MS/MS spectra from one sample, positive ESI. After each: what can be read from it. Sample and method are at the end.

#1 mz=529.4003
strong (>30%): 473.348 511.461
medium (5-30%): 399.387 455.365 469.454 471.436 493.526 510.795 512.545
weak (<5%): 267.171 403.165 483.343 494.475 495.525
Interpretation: Best ion formula, uncertain: C32H53N2O4+. This scan alone may not settle the call. Eluted at 32.6 min.
Peak formulas, by exact mass: 483.343 C31H47O4+ (CH6N2 lost); 473.348 C29H47NO4+•; 455.365 C29H47N2O2+ (C3H6O2 lost); 267.171 C14H23N2O3+

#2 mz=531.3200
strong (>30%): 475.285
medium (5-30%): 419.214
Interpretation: Best ion formula, uncertain: C34H39N6+. This scan alone may not settle the call. Eluted at 32.6 min.
Peak formulas, by exact mass: 475.285 C32H35N4+ (C2H4N2 lost)

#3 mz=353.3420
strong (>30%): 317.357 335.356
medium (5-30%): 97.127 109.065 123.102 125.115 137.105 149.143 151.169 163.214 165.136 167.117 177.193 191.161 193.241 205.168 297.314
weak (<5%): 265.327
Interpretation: Ion formula C23H45O2+; adduct and structure open. This scan alone may not settle the call. Some main peaks are unassigned, so the spectrum may be mixed. Eluted at 32.8 min.

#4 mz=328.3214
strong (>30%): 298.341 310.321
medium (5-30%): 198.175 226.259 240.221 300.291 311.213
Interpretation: Ion formula C20H42NO2+; adduct and structure open. Eluted at 32.7 min.

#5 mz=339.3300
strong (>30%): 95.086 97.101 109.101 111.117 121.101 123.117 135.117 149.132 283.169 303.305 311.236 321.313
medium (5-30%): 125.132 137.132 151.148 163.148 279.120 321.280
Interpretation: Low-mass fragments fit 137.132 C10H17+, 135.117 C10H15+, 125.132 C9H17+, 123.117 C9H15+, 121.101 C9H13+, 111.117 C8H15+, 109.101 C8H13+, 97.101 C7H13+, 95.086 C7H11+. No confident formula. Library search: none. Eluted at 33.0 min.

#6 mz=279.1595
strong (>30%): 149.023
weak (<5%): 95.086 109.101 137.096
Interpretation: Likely formula C16H22O4 ([M+H]+, ion C16H23O4+). Likely class: Benzene and substituted derivatives. Eluted at 33.2 min.
Peak formulas, by exact mass: 149.023 C8H5O3+; 137.096 C9H13O+; 109.101 C8H13+; 95.086 C7H11+
Ranked candidates for C16H22O4 [M+H]+: Dibutyl phthalate, CCCCOC(=O)c1ccccc1C(=O)OCCCC, p=30%; Diisobutyl phthalate, CC(C)COC(=O)c1ccccc1C(=O)OCC(C)C, p=7%; MEHP, CCCCC(CC)COC(=O)c1ccccc1C(=O)O, p=5%; other, p=58%

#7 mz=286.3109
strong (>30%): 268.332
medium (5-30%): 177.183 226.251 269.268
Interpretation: Best ion formula, uncertain: C18H40NO+. This scan alone may not settle the call. Eluted at 32.9 min.

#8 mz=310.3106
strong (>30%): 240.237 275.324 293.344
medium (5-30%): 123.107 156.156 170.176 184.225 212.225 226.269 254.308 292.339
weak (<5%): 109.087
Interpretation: Best ion formula, uncertain: C20H40NO+. This scan alone may not settle the call. Some main peaks are unassigned, so the spectrum may be mixed. Eluted at 32.6 min.

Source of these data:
Sample origin: Homo sapiens
Instrument: LTQ Orbitrap Velos
Run details: treatment: mock infection (control); method: lipidomics LC-MS/MS, HSST3 column, positive mode; time: 48 h; material: primary lung fibroblasts
Dataset: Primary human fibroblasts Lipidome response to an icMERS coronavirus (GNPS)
